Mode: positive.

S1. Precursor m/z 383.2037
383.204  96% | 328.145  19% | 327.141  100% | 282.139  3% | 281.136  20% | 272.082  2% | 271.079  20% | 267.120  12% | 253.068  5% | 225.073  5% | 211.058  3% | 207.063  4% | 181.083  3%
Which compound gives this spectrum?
[M+Na]+ of C18H32O7, probably Tributyl citrate, CCCCOC(=O)CC(O)(CC(=O)OCCCC)C(=O)OCCCC. Likely class: Carboxylic acids and derivatives. It comes off at 19.1 min.
Peak formulas, by exact mass: 207.063 C9H12NaO4+ (C9H20O3 lost); 225.073 C9H14NaO5+ (C9H18O2 lost); 253.068 C10H14NaO6+ (C8H18O lost); 267.120 C12H20NaO5+ (C6H12O2 lost); 271.079 C10H16NaO7+ (C8H16 lost); 281.136 C13H22NaO5+ (C5H10O2 lost); 327.141 C14H24NaO7+ (C4H8 lost); 383.204 C18H32NaO7+ precursor
Structure candidates for C18H32O7 [M+Na]+, most likely first: Tributyl citrate, CCCCOC(=O)CC(O)(CC(=O)OCCCC)C(=O)OCCCC: 0.86; tris(2-methylpropyl) 2-hydroxypropane-1,2,3-tricarboxylate, CC(C)COC(=O)CC(O)(CC(=O)OCC(C)C)C(=O)OCC(C)C: 0.06; something else: 0.08

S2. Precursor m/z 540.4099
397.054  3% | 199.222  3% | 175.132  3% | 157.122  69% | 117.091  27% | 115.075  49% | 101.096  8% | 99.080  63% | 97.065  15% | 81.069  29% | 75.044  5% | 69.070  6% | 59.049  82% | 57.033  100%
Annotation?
Ion C27H58NO9+, likely [M+NH4]+ of C27H54O9; structure open. Likely class: Organooxygen compounds. It comes off at 18.0 min.
Peak formulas, by exact mass: 57.033 C3H5O+; 59.049 C3H7O+; 69.070 C5H9+; 75.044 C3H7O2+; 81.069 C6H9+; 97.065 C6H9O+; 99.080 C6H11O+; 101.096 C6H13O+; 115.075 C6H11O2+; 117.091 C6H13O2+; 157.122 C9H17O2+
Structure candidates for C27H54O9 [M+NH4]+, most likely first: C=CCOCC(C)OCC(C)OCC(C)OCC(C)OCC(C)OCC(C)OCC(C)OCC(C)O (in silico): 0.19; C=CCOC(C)COC(C)COC(C)COC(C)COC(C)COC(C)COC(C)COC(C)CO (in silico): 0.03; something else: 0.78

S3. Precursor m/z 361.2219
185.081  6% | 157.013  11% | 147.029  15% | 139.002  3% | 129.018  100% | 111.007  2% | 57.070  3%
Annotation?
[M+H]+ of C18H32O7, probably Tributyl citrate, CCCCOC(=O)CC(O)(CC(=O)OCCCC)C(=O)OCCCC. Likely class: Carboxylic acids and derivatives. It comes off at 19.2 min.
Peak formulas, by exact mass: 129.018 C5H5O4+; 147.029 C5H7O5+; 157.013 C6H5O5+; 185.081 C9H13O4+ (C9H20O3 lost)
Structure candidates for C18H32O7 [M+H]+, most likely first: Tributyl citrate, CCCCOC(=O)CC(O)(CC(=O)OCCCC)C(=O)OCCCC: 0.81; tris(2-methylpropyl) 2-hydroxypropane-1,2,3-tricarboxylate, CC(C)COC(=O)CC(O)(CC(=O)OCC(C)C)C(=O)OCC(C)C: 0.05; something else: 0.14

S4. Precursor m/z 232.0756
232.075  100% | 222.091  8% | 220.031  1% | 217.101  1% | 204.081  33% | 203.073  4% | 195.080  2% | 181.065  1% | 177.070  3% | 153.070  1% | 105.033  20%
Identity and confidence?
[M+H-H2O]+ of C16H11NO2, probably 2-Cyano-3,3-diphenylacrylic acid, N#CC(C(=O)O)=C(c1ccccc1)c1ccccc1. Likely class: Benzene and substituted derivatives. It comes off at 18.4 min.
Peak formulas, by exact mass: 105.033 C7H5O+ (C9H5N lost); 177.070 C14H9+ (C2HNO lost); 203.073 C15H9N+•; 204.081 C15H10N+ (CO lost); 232.075 C16H10NO+ precursor
Structure candidates for C16H11NO2 [M+H-H2O]+, most likely first: 2-Cyano-3,3-diphenylacrylic acid, N#CC(C(=O)O)=C(c1ccccc1)c1ccccc1: 0.80; something else: 0.20

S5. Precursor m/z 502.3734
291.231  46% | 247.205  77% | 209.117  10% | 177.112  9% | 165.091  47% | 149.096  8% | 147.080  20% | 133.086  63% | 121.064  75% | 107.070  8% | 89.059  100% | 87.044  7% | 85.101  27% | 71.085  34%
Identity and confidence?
Tentatively CCCCCCCCCc1ccc(OCCOCCOCCOCCOCCOCCO)cc1 or a related isomer (C27H48O7, [M+NH4]+). Likely class: Phenol ethers. It comes off at 19.5 min.
Peak formulas, by exact mass: 71.085 C5H11+; 85.101 C6H13+; 87.044 C4H7O2+; 107.070 C4H11O3+; 121.064 C8H9O+; 147.080 C10H11O+; 149.096 C10H13O+; 165.091 C10H13O2+; 209.117 C12H17O3+; 247.205 C17H27O+
Structure candidates for C27H48O7 [M+NH4]+, most likely first: CCCCCCCCCc1ccc(OCCOCCOCCOCCOCCOCCO)cc1: 0.41; CCCCCCC(C)(C)c1ccc(OCCOCCOCCOCCOCCOCCO)cc1: 0.15; CCCCCCCCCc1ccccc1OCCOCCOCCOCCOCCOCCO: 0.05; something else: 0.39

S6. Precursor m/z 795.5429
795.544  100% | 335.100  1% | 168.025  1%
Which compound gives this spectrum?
[M+Na]+ of C39H80O14, probably CC(O)COC(C)COC(C)COC(C)COC(C)COC(C)COC(C)COC(C)COC(C)COC(C)COC(C)COC(C)COC(C)CO. Likely class: Organooxygen compounds. Another ion of the same compound would help confirm this. It comes off at 18.2 min.

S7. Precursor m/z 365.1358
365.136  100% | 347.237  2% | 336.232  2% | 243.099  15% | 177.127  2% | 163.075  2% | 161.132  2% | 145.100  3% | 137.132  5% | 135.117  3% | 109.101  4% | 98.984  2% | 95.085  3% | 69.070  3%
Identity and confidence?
Tentative composition C20H22NaO5+. It comes off at 19.0 min.
Peak formulas, by exact mass: 69.070 C5H9+; 95.085 C7H11+; 109.101 C8H13+; 135.117 C10H15+; 137.132 C10H17+; 145.100 C11H13+; 161.132 C12H17+; 163.075 C10H11O2+; 177.127 C12H17O+ (C8H5NaO4 lost); 243.099 C13H16NaO3+ (C7H6O2 lost); 365.136 C20H22NaO5+ precursor

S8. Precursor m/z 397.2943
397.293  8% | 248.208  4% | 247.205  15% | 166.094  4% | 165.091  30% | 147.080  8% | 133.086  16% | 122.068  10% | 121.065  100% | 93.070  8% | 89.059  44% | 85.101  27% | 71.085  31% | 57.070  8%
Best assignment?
Tentatively nonoxynol 4, CCCCCCCCCc1ccc(OCCOCCOCCOCCO)cc1 or a related isomer (C23H40O5, [M+H]+). It comes off at 19.5 min.
Peak formulas, by exact mass: 57.070 C4H9+; 71.085 C5H11+; 85.101 C6H13+; 93.070 C7H9+; 121.065 C8H9O+; 147.080 C10H11O+; 165.091 C10H13O2+; 247.205 C17H27O+ (C6H14O4 lost); 397.293 C23H41O5+ precursor
Structure candidates for C23H40O5 [M+H]+, most likely first: CCCCCCC(C)(C)c1ccc(OCCOCCOCCOCCO)cc1: 0.17; nonoxynol 4, CCCCCCCCCc1ccc(OCCOCCOCCOCCO)cc1: 0.15; something else: 0.68

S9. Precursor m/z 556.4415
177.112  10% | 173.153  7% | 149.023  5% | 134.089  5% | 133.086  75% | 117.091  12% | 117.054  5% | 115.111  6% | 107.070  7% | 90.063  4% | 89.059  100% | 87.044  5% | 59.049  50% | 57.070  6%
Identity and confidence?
Tentatively Octaethylene glycol monododecyl ether, CCCCCCCCCCCCOCCOCCOCCOCCOCCOCCOCCOCCO or a related isomer (C28H58O9, [M+NH4]+). Likely class: Organooxygen compounds. It comes off at 19.1 min.
Peak formulas, by exact mass: 57.070 C4H9+; 59.049 C3H7O+; 87.044 C4H7O2+; 89.059 C4H9O2+; 107.070 C4H11O3+; 115.111 C7H15O+; 117.054 C5H9O3+; 117.091 C6H13O2+; 133.086 C6H13O3+; 149.023 C8H5O3+; 173.153 C10H21O2+; 177.112 C8H17O4+
Structure candidates for C28H58O9 [M+NH4]+, most likely first: Octaethylene glycol monododecyl ether, CCCCCCCCCCCCOCCOCCOCCOCCOCCOCCOCCOCCO: 0.65; CCCCCCCCCCCOCC(C)OCCOCCOCCOCCOCCOCCOCCO: 0.03; CCCCCCCCCCOCC(C)OCC(C)OCCOCCOCCOCCOCCOCCO: 0.03; something else: 0.29

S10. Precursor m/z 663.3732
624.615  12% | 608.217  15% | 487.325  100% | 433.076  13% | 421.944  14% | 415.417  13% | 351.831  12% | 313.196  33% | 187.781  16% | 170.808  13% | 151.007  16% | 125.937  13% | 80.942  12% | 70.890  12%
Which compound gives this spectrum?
Ion formula C36H55O11+; adduct and structure open. Another ion of the same compound would help confirm this. It comes off at 18.7 min.

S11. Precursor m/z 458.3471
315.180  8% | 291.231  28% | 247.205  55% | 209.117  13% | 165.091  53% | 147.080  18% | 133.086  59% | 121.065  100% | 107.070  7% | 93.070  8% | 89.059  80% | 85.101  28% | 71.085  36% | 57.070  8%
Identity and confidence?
Tentatively CCCCCCCCCc1ccc(OCCOCCOCCOCCOCCO)cc1 or a related isomer (C25H44O6, [M+NH4]+). It comes off at 19.5 min.
Peak formulas, by exact mass: 57.070 C4H9+; 71.085 C5H11+; 85.101 C6H13+; 93.070 C7H9+; 107.070 C4H11O3+; 121.065 C8H9O+; 147.080 C10H11O+; 165.091 C10H13O2+; 209.117 C12H17O3+; 247.205 C17H27O+; 315.180 C16H27O6+ (C9H21N lost)
Structure candidates for C25H44O6 [M+NH4]+, most likely first: CCCCCCCCCc1ccc(OCCOCCOCCOCCOCCO)cc1: 0.17; CCCCCCC(C)(C)c1ccc(OCCOCCOCCOCCOCCO)cc1: 0.13; something else: 0.70

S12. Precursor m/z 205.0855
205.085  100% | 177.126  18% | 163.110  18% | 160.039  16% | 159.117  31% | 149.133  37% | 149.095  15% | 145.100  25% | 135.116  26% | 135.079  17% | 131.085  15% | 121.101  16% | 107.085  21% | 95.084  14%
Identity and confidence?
Ion formula C12H13O3+; adduct and structure open. This scan alone may not settle the call. It comes off at 19.4 min.

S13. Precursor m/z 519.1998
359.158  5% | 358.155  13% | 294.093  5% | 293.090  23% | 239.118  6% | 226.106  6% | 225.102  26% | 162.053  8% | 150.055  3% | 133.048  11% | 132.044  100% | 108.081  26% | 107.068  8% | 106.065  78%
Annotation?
Ion C29H26F3N4O2+, likely [M+H]+ of C29H25F3N4O2; structure open. Likely class: Benzene and substituted derivatives. It comes off at 19.0 min.
Peak formulas, by exact mass: 106.065 C7H8N+; 108.081 C7H10N+; 162.053 C7H7F3N+; 293.090 C15H12F3N2O+; 358.155 C22H20N3O2+ (C7H6F3N lost)

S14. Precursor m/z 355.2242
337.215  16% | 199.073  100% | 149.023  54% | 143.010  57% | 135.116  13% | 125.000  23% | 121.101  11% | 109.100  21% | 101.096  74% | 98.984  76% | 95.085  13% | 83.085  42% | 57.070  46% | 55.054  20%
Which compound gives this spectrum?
Ion C16H36O6P+, likely [M+H]+ of C16H35O6P; structure open. Likely class: Organic phosphoric acids and derivatives. It comes off at 18.7 min.
Peak formulas, by exact mass: 55.054 C4H7+; 57.070 C4H9+; 83.085 C6H11+; 95.085 C7H11+; 98.984 H4O4P+; 101.096 C6H13O+; 109.100 C8H13+; 121.101 C9H13+; 125.000 C2H6O4P+; 135.116 C10H15+; 143.010 C2H8O5P+; 199.073 C6H16O5P+ (C10H20O lost)
Structure candidates for C16H35O6P [M+H]+, most likely first: CCCCOCCOP(=O)(OCCCC)OCCOCCCC (in silico): 0.22; something else: 0.78

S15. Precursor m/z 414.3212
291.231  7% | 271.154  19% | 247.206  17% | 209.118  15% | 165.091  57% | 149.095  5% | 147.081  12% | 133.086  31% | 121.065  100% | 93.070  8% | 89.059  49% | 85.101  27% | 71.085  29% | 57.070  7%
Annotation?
Tentatively nonoxynol 4, CCCCCCCCCc1ccc(OCCOCCOCCOCCO)cc1 or a related isomer (C23H40O5, [M+NH4]+). It comes off at 19.5 min.
Peak formulas, by exact mass: 57.070 C4H9+; 71.085 C5H11+; 85.101 C6H13+; 93.070 C7H9+; 121.065 C8H9O+; 147.081 C10H11O+; 149.095 C10H13O+; 165.091 C10H13O2+; 209.118 C12H17O3+; 271.154 C14H23O5+ (C9H21N lost)
Structure candidates for C23H40O5 [M+NH4]+, most likely first: CCCCCCC(C)(C)c1ccc(OCCOCCOCCOCCO)cc1: 0.30; nonoxynol 4, CCCCCCCCCc1ccc(OCCOCCOCCOCCO)cc1: 0.15; something else: 0.55

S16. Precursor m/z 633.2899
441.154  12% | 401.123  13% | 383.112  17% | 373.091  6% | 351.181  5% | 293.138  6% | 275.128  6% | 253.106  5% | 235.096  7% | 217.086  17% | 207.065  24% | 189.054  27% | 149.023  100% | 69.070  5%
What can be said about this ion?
Tentative composition C33H45O12+. It comes off at 18.2 min.
Peak formulas, by exact mass: 69.070 C5H9+; 149.023 C8H5O3+; 189.054 C11H9O3+; 207.065 C11H11O4+; 217.086 C13H13O3+; 235.096 C13H15O4+; 253.106 C13H17O5+; 275.128 C16H19O4+; 293.138 C16H21O5+; 351.181 C19H27O6+; 373.091 C19H17O8+; 383.112 C21H19O7+; 401.123 C21H21O8+; 441.154 C24H25O8+ (C9H20O4 lost)

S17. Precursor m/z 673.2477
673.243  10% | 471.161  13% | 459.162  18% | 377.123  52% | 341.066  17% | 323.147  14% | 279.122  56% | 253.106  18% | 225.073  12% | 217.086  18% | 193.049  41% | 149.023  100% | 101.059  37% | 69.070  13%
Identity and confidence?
Tentative composition C32H42NaO14+. This scan alone may not settle the call. It comes off at 18.0 min.
Peak formulas, by exact mass: 69.070 C5H9+; 101.059 C5H9O2+; 149.023 C8H5O3+; 193.049 C10H9O4+; 217.086 C13H13O3+; 225.073 C9H14NaO5+; 253.106 C13H17O5+; 279.122 C15H19O5+; 323.147 C15H24NaO6+; 341.066 C18H13O7+; 377.123 C19H21O8+; 459.162 C22H28NaO9+; 471.161 C23H28NaO9+; 673.243 C32H42NaO14+ precursor

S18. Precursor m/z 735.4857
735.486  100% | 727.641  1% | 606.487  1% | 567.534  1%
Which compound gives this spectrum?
Tentative composition C36H72NaO13+. Another ion of the same compound would help confirm this. It comes off at 18.0 min.

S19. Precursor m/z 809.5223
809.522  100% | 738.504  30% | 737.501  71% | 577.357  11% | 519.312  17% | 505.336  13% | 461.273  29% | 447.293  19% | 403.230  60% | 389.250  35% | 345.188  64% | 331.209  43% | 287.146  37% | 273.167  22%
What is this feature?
Tentative composition C39H78NaO15+. Another ion of the same compound would help confirm this. It comes off at 18.2 min.
Peak formulas, by exact mass: 273.167 C12H26NaO5+; 287.146 C12H24NaO6+; 331.209 C15H32NaO6+; 345.188 C15H30NaO7+; 389.250 C18H38NaO7+; 403.230 C18H36NaO8+; 505.336 C26H49O9+; 519.312 C24H48NaO10+; 809.522 C39H78NaO15+ precursor

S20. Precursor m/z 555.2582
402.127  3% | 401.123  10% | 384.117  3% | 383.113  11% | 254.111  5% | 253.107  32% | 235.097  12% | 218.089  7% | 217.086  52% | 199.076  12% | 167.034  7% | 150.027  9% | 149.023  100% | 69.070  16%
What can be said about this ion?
Tentative composition C31H39O9+. Another ion of the same compound would help confirm this. It comes off at 18.8 min.
Peak formulas, by exact mass: 69.070 C5H9+; 149.023 C8H5O3+; 167.034 C8H7O4+; 199.076 C13H11O2+; 217.086 C13H13O3+; 235.097 C13H15O4+; 253.107 C13H17O5+; 383.113 C21H19O7+ (C10H20O2 lost); 401.123 C21H21O8+ (C10H18O lost)

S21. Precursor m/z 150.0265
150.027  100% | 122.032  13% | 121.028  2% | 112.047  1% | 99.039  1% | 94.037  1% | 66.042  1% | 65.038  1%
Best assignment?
Precursor loses CO to 122.032. No confident formula. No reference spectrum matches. It comes off at 19.3 min.

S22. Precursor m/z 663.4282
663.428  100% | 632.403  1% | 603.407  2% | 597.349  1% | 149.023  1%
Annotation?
Tentative composition C38H63O7S+. It comes off at 18.0 min.
Peak formulas, by exact mass: 149.023 C8H5O3+; 603.407 C36H59O5S+ (C2H4O2 lost); 663.428 C38H63O7S+ precursor

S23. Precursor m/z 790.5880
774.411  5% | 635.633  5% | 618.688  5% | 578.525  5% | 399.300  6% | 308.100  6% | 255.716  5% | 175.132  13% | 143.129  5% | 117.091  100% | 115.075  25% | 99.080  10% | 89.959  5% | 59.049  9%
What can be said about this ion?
[M+NH4]+ of C39H80O14, probably CC(O)COC(C)COC(C)COC(C)COC(C)COC(C)COC(C)COC(C)COC(C)COC(C)COC(C)COC(C)COC(C)CO. It comes off at 18.3 min.
Peak formulas, by exact mass: 59.049 C3H7O+; 99.080 C6H11O+; 115.075 C6H11O2+; 117.091 C6H13O2+; 175.132 C9H19O3+
Structure candidates for C39H80O14 [M+NH4]+, most likely first: CC(O)COC(C)COC(C)COC(C)COC(C)COC(C)COC(C)COC(C)COC(C)COC(C)COC(C)COC(C)COC(C)CO: 0.73; something else: 0.27

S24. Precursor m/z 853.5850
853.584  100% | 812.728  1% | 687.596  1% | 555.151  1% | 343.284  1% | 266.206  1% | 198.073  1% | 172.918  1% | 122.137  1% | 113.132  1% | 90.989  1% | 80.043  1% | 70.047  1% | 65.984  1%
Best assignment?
Tentative composition C42H86NaO15+. Another ion of the same compound would help confirm this. It comes off at 18.9 min.

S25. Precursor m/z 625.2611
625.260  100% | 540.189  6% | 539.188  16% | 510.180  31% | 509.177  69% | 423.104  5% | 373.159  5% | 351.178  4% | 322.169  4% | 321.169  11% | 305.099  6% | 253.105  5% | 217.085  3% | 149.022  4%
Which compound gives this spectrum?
Ion C32H42NaO11+, likely [M+Na]+ of C32H42O11; structure open. It comes off at 18.6 min.
Peak formulas, by exact mass: 305.099 C14H18NaO6+; 321.169 C18H25O5+; 351.178 C17H28NaO6+; 423.104 C21H20NaO8+; 509.177 C26H30NaO9+ (C6H12O2 lost); 539.188 C27H32NaO10+ (C5H10O lost); 625.260 C32H42NaO11+ precursor

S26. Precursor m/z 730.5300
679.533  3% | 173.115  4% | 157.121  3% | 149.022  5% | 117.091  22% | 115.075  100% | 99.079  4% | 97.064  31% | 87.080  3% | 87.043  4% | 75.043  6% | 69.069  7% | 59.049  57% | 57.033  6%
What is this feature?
Ion C36H76NO13+, likely [M+NH4]+ of C36H72O13; structure open. It comes off at 18.1 min.
Peak formulas, by exact mass: 57.033 C3H5O+; 59.049 C3H7O+; 69.069 C5H9+; 75.043 C3H7O2+; 87.043 C4H7O2+; 97.064 C6H9O+; 99.079 C6H11O+; 115.075 C6H11O2+; 117.091 C6H13O2+; 149.022 C8H5O3+
Structure candidates for C36H72O13 [M+NH4]+, most likely first: CC(O)COC(C)COC(C)COC(C)COC(C)COC(C)COC(C)COC(C)COC(C)COC(C)COC(C)COCC1CO1 (in silico): 0.14; something else: 0.86

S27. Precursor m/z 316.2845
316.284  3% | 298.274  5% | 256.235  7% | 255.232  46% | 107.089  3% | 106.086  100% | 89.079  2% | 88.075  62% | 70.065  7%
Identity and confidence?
Likely N,N-bis(2-hydroxyethyl)tetradecanamide, CCCCCCCCCCCCCC(=O)N(CCO)CCO or a close isomer (C18H37NO3, [M+H]+). Likely class: Fatty Acyls. It comes off at 18.5 min.
Peak formulas, by exact mass: 70.065 C4H8N+; 88.075 C4H10NO+; 106.086 C4H12NO2+; 255.232 C16H31O2+ (C2H7NO lost); 298.274 C18H36NO2+ (H2O lost); 316.284 C18H38NO3+ precursor
Structure candidates for C18H37NO3 [M+H]+, most likely first: N,N-bis(2-hydroxyethyl)tetradecanamide, CCCCCCCCCCCCCC(=O)N(CCO)CCO: 0.73; something else: 0.27

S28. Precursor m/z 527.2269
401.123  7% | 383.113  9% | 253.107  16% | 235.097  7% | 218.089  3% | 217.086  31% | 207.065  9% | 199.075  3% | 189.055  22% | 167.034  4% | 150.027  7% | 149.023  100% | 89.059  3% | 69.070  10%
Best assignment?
Tentative composition C29H35O9+. It comes off at 18.1 min.
Peak formulas, by exact mass: 69.070 C5H9+; 149.023 C8H5O3+; 167.034 C8H7O4+; 189.055 C11H9O3+; 207.065 C11H11O4+; 217.086 C13H13O3+; 235.097 C13H15O4+; 253.107 C13H17O5+; 383.113 C21H19O7+ (C8H16O2 lost); 401.123 C21H21O8+ (C8H14O lost)

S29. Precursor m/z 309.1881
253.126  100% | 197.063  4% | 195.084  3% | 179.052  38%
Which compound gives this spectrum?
Tentative composition C18H29O2S+. It comes off at 19.2 min.
Peak formulas, by exact mass: 179.052 C10H11OS+ (C8H18O lost); 253.126 C14H21O2S+ (C4H8 lost)

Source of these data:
Source given for the study: environmental samples
Instrument: Q Exactive
Study design: Marine mesocosm experiment with a phytoplankton bloom, sampling dissolved organic matter, total organic matter, sea surface microlayer and filters over about six weeks. Runs are dated daily, so the design is a time course across sample types.
Preparation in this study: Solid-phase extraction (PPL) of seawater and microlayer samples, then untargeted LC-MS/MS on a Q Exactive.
Extract: solid-phase extraction (PPL)
Material: filter
Setting: seaspray mesocosm
Title: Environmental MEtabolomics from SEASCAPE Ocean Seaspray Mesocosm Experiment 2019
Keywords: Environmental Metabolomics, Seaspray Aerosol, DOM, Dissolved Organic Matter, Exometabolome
